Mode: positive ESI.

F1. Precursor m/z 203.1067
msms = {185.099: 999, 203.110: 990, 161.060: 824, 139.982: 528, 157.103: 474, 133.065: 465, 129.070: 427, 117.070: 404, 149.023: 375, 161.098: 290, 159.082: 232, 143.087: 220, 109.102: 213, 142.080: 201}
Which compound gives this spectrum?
Precursor loses C3H6 to 161.060. Low-mass fragments fit 129.070 C10H9+, 117.070 C9H9+. tR 4.4 min.

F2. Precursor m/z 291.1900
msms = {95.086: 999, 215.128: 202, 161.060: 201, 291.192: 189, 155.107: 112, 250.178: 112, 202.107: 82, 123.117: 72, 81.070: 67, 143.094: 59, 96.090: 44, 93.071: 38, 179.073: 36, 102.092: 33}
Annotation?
Low-mass fragments fit 155.107 C9H15O2+, 95.086 C7H11+, 81.070 C6H9+. tR 4.5 min.

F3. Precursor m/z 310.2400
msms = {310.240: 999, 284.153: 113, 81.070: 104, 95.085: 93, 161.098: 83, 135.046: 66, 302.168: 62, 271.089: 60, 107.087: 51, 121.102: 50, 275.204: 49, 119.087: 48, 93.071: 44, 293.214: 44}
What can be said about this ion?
Precursor loses NH3 to 293.214. Low-mass fragments fit 95.085 C7H11+, 81.070 C6H9+. tR 4.5 min.

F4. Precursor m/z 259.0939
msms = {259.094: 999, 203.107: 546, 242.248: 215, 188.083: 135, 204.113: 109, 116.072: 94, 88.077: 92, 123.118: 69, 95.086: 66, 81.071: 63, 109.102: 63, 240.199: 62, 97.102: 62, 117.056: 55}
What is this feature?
Tentative composition C13H16NaO4+. tR 4.5 min.
Fragment ions: 259.094 = C13H16NaO4+ (precursor) | 188.083 = C12H12O2+• | 117.056 = C5H9O3+ | 97.102 = C7H13+ | 95.086 = C7H11+ | 81.071 = C6H9+

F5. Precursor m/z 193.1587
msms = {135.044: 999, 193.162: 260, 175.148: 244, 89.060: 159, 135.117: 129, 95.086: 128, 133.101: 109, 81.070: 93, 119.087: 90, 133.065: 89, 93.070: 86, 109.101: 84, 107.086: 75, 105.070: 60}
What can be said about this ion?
Composition C13H21O+; not identified further. Possibly formed in the source. Some main peaks are unassigned, so the spectrum may be mixed. tR 4.5 min.

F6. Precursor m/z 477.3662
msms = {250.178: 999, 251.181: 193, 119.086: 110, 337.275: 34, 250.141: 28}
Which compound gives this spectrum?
Tentatively 13-aminotridec-8-enoic acid, NCCCCC=CCCCCCCC(=O)O or a related isomer (C13H25NO2, [2M+Na]+). Another ion of the same compound would help confirm this. tR 4.5 min.
Fragment ions: 250.178 = C13H25NNaO2+ | 119.086 = C9H11+

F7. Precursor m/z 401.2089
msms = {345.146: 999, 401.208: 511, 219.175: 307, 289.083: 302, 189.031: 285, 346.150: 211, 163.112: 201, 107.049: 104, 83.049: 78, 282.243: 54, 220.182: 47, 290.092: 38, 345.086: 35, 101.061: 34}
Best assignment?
Precursor loses C4H8 to 345.146. Low-mass fragments fit 163.112 C11H15O+, 83.049 C5H7O+. Candidate ion formulas, none certain: C25H30NaO3+ (score 0.10, explains 70%). tR 4.6 min.

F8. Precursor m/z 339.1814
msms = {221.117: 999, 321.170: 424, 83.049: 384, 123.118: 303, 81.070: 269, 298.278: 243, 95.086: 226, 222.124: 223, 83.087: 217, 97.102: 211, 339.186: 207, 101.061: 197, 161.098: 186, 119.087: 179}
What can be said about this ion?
Precursor loses H2O to 321.170. Candidate ion formulas, none certain: C18H27O6+ (score 0.60, explains 42%). Top candidate: [M+H]+ of C18H26O6. Under C18H27O6+: peaks explained: 321.170 C18H25O5+, 221.117 C13H17O3+, 101.061 C5H9O2+, 97.102 C7H13+, 95.086 C7H11+, 83.087 C6H11+, 83.049 C5H7O+, 81.070 C6H9+. tR 4.6 min.

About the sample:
The study covers: Homo sapiens, Propionibacterium acnes
Acquired on: Q Exactive
Preparation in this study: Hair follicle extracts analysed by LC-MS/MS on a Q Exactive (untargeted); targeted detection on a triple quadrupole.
Data set: hair follicles propimycin detection
Tags: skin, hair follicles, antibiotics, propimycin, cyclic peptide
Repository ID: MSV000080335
